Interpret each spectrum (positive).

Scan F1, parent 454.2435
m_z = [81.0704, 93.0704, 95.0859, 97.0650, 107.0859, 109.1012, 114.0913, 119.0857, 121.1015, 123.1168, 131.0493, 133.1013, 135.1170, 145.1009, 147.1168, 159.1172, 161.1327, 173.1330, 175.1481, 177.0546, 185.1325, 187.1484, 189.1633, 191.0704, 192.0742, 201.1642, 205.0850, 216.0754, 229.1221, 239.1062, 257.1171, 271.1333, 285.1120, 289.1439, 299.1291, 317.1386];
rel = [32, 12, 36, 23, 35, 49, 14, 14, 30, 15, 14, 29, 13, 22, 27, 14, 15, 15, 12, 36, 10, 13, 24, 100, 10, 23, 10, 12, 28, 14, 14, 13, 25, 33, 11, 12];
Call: Low-mass fragments fit 173.1330 C13H17+, 161.1327 C12H17+, 159.1172 C12H15+, 147.1168 C11H15+, 145.1009 C11H13+, 135.1170 C10H15+, 133.1013 C10H13+, 123.1168 C9H15+, 121.1015 C9H13+, 119.0857 C9H11+, 114.0913 C6H12NO+, 109.1012 C8H13+, 107.0859 C8H11+, 97.0650 C6H9O+, 95.0859 C7H11+, 93.0704 C7H9+, 81.0704 C6H9+. No confident formula. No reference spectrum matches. It comes off at 263 s.

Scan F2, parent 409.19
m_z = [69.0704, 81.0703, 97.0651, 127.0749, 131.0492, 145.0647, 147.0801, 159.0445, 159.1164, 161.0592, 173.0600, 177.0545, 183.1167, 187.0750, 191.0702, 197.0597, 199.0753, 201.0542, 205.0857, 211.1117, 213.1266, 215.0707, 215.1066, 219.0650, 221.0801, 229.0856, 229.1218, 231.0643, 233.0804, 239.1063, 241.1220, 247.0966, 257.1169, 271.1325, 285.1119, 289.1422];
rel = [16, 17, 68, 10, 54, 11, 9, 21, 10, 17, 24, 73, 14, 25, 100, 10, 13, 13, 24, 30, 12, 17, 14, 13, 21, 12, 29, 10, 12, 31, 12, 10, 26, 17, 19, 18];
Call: Low-mass fragments fit 159.1164 C12H15+, 97.0651 C6H9O+, 81.0703 C6H9+, 69.0704 C5H9+. No confident formula. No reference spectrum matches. It comes off at 264 s.

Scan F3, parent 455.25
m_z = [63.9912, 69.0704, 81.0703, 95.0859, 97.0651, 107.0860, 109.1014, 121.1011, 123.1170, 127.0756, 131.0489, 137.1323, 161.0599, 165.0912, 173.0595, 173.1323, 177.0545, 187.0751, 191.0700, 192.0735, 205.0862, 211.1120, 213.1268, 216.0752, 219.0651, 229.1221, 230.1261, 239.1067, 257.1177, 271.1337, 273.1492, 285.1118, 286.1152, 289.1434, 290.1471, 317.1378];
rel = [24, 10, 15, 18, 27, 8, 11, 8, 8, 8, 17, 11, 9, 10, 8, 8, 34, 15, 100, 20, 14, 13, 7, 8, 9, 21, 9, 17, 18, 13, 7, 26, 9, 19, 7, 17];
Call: Low-mass fragments fit 173.1323 C13H17+, 137.1323 C10H17+, 127.0756 C7H11O2+, 123.1170 C9H15+, 121.1011 C9H13+, 109.1014 C8H13+, 107.0860 C8H11+, 97.0651 C6H9O+, 95.0859 C7H11+, 81.0703 C6H9+, 69.0704 C5H9+. No confident formula. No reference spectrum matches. It comes off at 264 s.

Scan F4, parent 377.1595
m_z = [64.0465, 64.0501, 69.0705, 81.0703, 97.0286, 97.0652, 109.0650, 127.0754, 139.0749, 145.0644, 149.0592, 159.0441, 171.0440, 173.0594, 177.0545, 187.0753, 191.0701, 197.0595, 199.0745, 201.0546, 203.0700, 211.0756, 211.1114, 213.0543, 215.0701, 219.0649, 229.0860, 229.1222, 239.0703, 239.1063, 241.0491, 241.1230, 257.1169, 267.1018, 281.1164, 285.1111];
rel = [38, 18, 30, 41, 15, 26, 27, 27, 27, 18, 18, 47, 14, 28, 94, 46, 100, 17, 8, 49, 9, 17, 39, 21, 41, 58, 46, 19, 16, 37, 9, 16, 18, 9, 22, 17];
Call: Low-mass fragments fit 127.0754 C7H11O2+, 109.0650 C7H9O+, 97.0652 C6H9O+, 97.0286 C5H5O2+, 81.0703 C6H9+, 69.0705 C5H9+. No confident formula. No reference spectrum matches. It comes off at 265 s.

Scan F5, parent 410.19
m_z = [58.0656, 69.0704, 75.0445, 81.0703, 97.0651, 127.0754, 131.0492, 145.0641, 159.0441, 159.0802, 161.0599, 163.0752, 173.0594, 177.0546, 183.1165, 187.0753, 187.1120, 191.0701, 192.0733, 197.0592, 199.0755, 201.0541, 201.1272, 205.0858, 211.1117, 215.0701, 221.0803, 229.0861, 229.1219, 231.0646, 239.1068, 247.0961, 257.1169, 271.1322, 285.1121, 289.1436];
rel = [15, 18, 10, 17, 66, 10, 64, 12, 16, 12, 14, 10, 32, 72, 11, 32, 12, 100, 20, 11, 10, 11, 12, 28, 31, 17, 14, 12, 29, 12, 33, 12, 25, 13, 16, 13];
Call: Low-mass fragments fit 127.0754 C7H11O2+, 97.0651 C6H9O+, 81.0703 C6H9+, 75.0445 C3H7O2+, 69.0704 C5H9+, 58.0656 C3H8N+. No confident formula. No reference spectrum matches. It comes off at 265 s.

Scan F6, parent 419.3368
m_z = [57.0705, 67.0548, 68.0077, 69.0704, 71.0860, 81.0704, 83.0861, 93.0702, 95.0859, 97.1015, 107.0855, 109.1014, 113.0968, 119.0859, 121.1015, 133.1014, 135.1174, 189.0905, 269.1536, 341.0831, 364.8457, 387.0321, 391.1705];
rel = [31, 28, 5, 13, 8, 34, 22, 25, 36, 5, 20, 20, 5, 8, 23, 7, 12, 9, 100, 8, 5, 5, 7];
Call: Low-mass fragments fit 135.1174 C10H15+, 133.1014 C10H13+, 121.1015 C9H13+, 119.0859 C9H11+, 113.0968 C7H13O+, 109.1014 C8H13+, 107.0855 C8H11+, 97.1015 C7H13+, 95.0859 C7H11+, 93.0702 C7H9+, 83.0861 C6H11+, 81.0704 C6H9+, 71.0860 C5H11+, 69.0704 C5H9+, 67.0548 C5H7+, 57.0705 C4H9+. No confident formula. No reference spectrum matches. It comes off at 267 s.

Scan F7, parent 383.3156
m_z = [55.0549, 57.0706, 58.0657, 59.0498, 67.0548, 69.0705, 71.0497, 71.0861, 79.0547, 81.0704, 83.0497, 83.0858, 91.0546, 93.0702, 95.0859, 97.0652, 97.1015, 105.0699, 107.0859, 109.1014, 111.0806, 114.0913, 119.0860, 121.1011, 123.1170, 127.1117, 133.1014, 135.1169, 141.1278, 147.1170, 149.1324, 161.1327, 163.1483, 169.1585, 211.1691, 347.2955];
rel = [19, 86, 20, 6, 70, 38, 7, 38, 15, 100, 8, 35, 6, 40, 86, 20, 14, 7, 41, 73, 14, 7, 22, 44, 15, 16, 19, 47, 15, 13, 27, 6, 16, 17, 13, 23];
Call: Low-mass fragments fit 163.1483 C12H19+, 161.1327 C12H17+, 149.1324 C11H17+, 147.1170 C11H15+, 141.1278 C9H17O+, 135.1169 C10H15+, 133.1014 C10H13+, 127.1117 C8H15O+, 123.1170 C9H15+, 121.1011 C9H13+, 119.0860 C9H11+, 114.0913 C6H12NO+, 111.0806 C7H11O+, 109.1014 C8H13+, 107.0859 C8H11+, 105.0699 C8H9+, 97.1015 C7H13+, 97.0652 C6H9O+, 95.0859 C7H11+, 93.0702 C7H9+, 91.0546 C7H7+, 83.0858 C6H11+, 83.0497 C5H7O+, 81.0704 C6H9+, 79.0547 C6H7+, 71.0861 C5H11+, 71.0497 C4H7O+, 69.0705 C5H9+, 67.0548 C5H7+, 59.0498 C3H7O+, 58.0657 C3H8N+, 55.0549 C4H7+. No confident formula. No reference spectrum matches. It comes off at 267 s.

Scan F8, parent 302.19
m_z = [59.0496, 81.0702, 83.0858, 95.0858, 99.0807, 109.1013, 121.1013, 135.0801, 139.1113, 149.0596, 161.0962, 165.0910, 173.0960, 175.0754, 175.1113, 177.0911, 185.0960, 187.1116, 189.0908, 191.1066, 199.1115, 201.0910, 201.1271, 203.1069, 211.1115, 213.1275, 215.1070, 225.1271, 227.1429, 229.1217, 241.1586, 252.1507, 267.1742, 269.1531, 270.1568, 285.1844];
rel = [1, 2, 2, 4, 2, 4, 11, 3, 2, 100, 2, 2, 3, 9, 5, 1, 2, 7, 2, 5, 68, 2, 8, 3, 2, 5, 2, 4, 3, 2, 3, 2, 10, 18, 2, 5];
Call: Probably not a sample metabolite as such: calcium adduct ion, CaC16H31ONa+. It comes off at 269 s.

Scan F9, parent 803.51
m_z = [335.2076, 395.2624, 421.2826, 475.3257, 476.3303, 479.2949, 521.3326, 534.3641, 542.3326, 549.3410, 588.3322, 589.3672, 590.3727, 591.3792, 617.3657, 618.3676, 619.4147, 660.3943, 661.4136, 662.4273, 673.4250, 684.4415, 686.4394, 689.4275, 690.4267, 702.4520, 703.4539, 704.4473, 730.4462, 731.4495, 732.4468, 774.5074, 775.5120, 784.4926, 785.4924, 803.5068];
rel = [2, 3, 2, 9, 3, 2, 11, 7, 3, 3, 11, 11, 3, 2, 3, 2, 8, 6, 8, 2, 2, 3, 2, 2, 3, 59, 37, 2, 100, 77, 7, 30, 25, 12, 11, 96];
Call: Tentatively Comptonellin E, C=CC(C)CC1NC(=O)C(CC(C)C(C)O)N(C)C(=O)C(C)N(C)C(=O)C(C(C)CC)NC(=O)C(C(O)C(C)C)NC(=O)C(C)N(C)C(=O)C(C)N(C)C1=O or a related isomer (C39H69N7O9, [M+Na]+). The selected precursor is its M+1 isotope peak. It comes off at 270 s.

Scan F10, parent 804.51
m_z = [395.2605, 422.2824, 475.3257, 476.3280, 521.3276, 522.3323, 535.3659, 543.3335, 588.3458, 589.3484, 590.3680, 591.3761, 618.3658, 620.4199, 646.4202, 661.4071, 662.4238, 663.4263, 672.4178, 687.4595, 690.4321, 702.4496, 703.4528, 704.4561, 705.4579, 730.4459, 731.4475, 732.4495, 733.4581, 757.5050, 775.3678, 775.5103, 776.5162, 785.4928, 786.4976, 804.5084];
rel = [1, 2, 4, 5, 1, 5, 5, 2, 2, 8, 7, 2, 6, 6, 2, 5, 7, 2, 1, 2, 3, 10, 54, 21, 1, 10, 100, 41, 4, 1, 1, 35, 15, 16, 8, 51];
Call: Ion formula probably C39H69N7NaO9+. The selected precursor is its M+2 isotope peak. It comes off at 271 s.

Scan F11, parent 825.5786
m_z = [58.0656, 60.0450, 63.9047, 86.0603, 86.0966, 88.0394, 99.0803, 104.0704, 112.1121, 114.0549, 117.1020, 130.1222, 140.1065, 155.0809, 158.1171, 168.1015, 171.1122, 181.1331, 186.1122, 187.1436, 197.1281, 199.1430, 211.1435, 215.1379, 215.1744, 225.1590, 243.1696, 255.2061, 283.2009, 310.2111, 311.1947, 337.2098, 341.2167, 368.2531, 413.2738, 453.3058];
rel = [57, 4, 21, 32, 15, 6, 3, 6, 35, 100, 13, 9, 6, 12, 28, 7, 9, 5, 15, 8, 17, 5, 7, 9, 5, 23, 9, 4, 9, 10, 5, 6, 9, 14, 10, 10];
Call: Low-mass fragments fit 117.1020 C5H13N2O+, 114.0549 C5H8NO2+, 112.1121 C7H14N+, 104.0704 C4H10NO2+, 88.0394 C3H6NO2+, 86.0966 C5H12N+, 86.0603 C4H8NO+, 58.0656 C3H8N+. No confident formula. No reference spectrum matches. It comes off at 272 s.

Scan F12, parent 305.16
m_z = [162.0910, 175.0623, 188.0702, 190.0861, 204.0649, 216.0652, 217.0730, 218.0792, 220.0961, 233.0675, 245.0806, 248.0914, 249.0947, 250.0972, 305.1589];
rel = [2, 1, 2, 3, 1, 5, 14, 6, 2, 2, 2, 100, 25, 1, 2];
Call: No confident formula. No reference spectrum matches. It comes off at 274 s.

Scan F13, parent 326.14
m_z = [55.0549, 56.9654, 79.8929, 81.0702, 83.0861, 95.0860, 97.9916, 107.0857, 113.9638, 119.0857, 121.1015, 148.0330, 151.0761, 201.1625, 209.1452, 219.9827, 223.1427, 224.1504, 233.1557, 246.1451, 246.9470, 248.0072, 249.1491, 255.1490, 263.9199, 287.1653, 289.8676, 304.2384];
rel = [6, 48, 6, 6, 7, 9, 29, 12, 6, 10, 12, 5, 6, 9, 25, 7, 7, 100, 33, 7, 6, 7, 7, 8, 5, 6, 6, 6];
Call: Low-mass fragments fit 151.0761 C9H11O2+, 121.1015 C9H13+, 119.0857 C9H11+, 107.0857 C8H11+, 95.0860 C7H11+, 83.0861 C6H11+, 81.0702 C6H9+, 55.0549 C4H7+. No confident formula. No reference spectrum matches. It comes off at 275 s.

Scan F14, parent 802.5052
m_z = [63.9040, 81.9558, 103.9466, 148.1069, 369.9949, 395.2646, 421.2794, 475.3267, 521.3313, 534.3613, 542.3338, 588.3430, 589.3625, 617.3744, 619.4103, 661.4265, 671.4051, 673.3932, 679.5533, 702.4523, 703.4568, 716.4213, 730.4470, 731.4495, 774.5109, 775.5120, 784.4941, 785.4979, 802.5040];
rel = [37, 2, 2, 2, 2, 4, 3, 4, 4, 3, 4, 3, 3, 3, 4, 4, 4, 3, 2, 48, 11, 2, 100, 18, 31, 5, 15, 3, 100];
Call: No confident formula. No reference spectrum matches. It comes off at 276 s.

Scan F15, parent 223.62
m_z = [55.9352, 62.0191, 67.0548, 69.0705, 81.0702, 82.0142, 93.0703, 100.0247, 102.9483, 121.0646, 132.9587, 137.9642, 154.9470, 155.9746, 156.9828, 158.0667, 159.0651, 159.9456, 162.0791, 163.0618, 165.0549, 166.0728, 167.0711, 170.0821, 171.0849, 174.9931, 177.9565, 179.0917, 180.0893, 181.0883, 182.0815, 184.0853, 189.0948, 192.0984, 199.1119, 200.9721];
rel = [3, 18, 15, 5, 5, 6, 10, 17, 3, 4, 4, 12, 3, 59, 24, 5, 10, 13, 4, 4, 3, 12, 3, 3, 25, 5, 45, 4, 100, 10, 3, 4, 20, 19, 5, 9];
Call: No confident formula. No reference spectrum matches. It comes off at 281 s.

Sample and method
Species: Euphorbiaceae
Instrument: Q-Exactive Plus
Preparation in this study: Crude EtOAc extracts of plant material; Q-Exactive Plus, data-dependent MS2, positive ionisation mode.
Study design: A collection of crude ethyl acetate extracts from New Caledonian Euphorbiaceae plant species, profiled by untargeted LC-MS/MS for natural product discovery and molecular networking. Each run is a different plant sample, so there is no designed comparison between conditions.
Setting: New Caledonia
Extract: ethyl acetate
Material: plant crude extract
Method: Q-Exactive Plus, ddMS2, positive mode
Title: New Caledonian Euphorbiaceae part1
MassIVE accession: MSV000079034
